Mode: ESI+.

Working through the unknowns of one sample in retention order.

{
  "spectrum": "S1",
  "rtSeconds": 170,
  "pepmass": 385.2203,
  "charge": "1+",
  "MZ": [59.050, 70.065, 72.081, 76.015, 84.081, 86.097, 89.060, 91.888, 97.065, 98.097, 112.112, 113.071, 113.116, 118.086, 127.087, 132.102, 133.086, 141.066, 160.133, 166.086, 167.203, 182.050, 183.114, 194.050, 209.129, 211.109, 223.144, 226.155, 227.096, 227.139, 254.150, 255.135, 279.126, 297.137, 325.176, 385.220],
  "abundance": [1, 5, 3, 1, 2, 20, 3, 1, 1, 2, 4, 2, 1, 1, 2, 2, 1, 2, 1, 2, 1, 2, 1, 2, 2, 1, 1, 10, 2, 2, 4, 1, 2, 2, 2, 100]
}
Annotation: Fragments with one fitting formula: 160.133 C8H18NO2+, 141.066 C6H9N2O2+, 133.086 C6H13O3+, 132.102 C6H14NO2+, 127.087 C6H11N2O+, 118.086 C5H12NO2+, 113.071 C5H9N2O+, 112.112 C7H14N+, 98.097 C6H12N+, 97.065 C6H9O+, 89.060 C4H9O2+, 86.097 C5H12N+, 84.081 C5H10N+, 72.081 C4H10N+, 70.065 C4H8N+, 59.050 C3H7O+. Often a marker: 89.060 (polyethylene glycol unit), 86.097 (leucine or isoleucine immonium), 70.065 (proline immonium); isomers are possible. No confident formula. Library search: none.

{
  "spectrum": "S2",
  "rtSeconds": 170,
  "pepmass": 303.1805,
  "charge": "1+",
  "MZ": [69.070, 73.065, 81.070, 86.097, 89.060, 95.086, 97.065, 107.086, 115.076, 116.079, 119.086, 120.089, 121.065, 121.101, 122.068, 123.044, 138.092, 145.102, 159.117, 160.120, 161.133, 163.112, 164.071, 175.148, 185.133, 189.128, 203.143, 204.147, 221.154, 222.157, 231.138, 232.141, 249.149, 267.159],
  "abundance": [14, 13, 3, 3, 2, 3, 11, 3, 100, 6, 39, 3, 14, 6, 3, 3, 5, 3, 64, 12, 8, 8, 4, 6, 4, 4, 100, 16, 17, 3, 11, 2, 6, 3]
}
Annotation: C15H27O6+; most likely C15H26O6 as [M+H]+. No structure assigned.
Fragment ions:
  69.070: C5H9+
  73.065: C4H9O+
  97.065: C6H9O+
  115.076: C6H11O2+
  119.086: C9H11+
  121.065: C8H9O+
  121.101: C9H13+
  159.117: C12H15+
  161.133: C12H17+
  163.112: C11H15O+
  175.148: C13H19+
  189.128: C13H17O+
  203.143: C14H19O+
  221.154: C14H21O2+ (loss of CH6O4)
  231.138: C15H19O2+ (loss of H8O4)
  249.149: C15H21O3+ (loss of 3 H2O)

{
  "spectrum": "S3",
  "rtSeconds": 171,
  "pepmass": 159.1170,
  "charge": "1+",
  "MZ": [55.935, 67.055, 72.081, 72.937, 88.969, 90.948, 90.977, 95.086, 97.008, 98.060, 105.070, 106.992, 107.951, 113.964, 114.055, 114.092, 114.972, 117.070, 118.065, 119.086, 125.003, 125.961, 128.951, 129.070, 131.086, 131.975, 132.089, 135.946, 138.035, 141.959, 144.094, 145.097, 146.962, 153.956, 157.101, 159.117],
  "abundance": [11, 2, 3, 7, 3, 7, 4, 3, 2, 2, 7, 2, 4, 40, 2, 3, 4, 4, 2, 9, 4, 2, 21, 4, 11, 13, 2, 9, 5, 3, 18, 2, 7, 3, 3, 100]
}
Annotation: Composition C12H15+; not identified further. Possibly formed in the source.
